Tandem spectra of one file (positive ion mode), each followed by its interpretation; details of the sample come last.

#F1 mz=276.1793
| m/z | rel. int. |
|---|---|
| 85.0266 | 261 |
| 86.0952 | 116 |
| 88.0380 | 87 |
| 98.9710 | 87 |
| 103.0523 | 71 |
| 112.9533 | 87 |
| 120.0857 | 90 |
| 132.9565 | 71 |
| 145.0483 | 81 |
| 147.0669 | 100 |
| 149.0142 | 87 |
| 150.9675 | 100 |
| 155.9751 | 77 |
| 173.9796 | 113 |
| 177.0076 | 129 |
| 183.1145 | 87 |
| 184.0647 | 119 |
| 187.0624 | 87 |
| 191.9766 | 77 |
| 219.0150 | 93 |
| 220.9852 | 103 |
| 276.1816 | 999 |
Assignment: Low-mass fragments fit 88.0380 C3H6NO2+, 86.0952 C5H12N+. Formula: undetermined. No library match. Eluted at 142 s.

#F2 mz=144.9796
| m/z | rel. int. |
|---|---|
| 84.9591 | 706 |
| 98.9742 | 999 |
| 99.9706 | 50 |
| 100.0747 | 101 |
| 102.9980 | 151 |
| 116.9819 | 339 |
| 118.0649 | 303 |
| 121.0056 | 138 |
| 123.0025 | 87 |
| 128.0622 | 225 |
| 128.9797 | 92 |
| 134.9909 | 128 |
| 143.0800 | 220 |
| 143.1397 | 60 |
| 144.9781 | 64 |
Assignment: Likely inorganic or metal-containing ion. Eluted at 136 s.

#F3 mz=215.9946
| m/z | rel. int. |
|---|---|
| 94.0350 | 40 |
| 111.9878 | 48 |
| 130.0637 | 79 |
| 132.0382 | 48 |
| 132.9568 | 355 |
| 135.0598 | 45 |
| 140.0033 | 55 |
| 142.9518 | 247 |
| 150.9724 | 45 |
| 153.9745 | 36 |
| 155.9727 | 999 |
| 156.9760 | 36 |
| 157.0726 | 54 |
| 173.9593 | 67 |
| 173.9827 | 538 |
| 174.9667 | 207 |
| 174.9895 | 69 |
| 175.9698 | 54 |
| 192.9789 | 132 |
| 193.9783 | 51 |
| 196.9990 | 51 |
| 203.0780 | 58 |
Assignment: Likely inorganic or metal-containing ion. Eluted at 144 s.

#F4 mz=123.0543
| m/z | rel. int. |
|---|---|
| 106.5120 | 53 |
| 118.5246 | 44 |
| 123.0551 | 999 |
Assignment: Tentative composition C6H7N2O+. A better scan would help confirm this. Eluted at 139 s.

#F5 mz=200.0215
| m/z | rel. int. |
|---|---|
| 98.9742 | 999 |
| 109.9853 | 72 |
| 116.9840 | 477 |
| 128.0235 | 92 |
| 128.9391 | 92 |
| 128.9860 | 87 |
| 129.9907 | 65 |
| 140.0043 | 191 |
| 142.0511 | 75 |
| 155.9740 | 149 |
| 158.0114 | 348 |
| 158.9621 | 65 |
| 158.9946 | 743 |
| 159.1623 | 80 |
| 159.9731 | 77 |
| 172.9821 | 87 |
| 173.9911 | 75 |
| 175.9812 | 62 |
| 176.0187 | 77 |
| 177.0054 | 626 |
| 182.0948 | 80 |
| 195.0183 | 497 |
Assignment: Reads as calcium adduct ion (CaC6H10NO4+). Eluted at 144 s.

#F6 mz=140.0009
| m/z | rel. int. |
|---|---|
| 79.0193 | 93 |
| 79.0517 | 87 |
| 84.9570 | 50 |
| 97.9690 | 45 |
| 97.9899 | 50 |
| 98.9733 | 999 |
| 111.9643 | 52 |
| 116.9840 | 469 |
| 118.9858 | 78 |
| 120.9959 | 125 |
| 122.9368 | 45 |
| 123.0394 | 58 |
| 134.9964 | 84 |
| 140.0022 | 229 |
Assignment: Likely inorganic or metal-containing ion. Eluted at 142 s.

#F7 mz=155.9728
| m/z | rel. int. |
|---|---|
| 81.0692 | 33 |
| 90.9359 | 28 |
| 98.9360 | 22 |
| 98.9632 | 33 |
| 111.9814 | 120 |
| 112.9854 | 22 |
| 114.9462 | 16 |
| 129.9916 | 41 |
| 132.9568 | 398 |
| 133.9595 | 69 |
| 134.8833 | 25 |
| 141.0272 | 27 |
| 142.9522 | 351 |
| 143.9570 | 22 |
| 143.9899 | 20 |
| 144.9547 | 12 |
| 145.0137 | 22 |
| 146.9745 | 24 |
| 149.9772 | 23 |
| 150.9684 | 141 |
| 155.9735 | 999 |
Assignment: Likely inorganic or metal-containing ion. Eluted at 146 s.

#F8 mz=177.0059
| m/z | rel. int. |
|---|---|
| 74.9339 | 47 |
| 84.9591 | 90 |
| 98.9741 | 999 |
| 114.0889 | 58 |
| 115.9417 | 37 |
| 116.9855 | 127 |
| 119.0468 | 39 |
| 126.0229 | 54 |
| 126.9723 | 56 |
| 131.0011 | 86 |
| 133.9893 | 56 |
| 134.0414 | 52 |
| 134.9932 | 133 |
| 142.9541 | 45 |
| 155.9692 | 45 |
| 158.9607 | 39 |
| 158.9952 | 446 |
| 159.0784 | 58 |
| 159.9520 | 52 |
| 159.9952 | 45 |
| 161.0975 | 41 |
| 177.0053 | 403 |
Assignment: Likely inorganic or metal-containing ion. Eluted at 135 s.

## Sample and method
Source: Mus musculus
MS platform: Bruker impact HD (Q-TOF)
Study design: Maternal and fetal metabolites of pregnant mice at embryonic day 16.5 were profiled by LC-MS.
Time: embryonic day 16.5
Data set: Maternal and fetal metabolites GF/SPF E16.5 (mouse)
Tags: Fetomaternal, Germ-Free, Pregnancy, Microbiome
